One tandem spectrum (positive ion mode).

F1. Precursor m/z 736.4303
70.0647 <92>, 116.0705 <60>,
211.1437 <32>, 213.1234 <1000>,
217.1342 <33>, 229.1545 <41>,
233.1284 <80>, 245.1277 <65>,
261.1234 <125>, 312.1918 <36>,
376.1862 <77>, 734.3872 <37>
Tentative composition C39H58N7O7+. This ion alone may not settle the call. Observed at 6.1 min.
Peak assignments: 70.0647 C4H8N+; 116.0705 C5H10NO2+; 213.1234 C10H17N2O3+; 229.1545 C11H21N2O3+; 233.1284 C13H17N2O2+; 245.1277 C14H17N2O2+; 261.1234 C14H17N2O3+

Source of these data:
Sample origin: Burkholderia cenocepacia
Instrument: impact II
Medium: LB
Treatment: vehicle (DMSO)
Time: 24 h
Strain: K56-2
Extract: C18 solid-phase extraction
Study: Burkholderia trimethoprim SCFM2vsLB
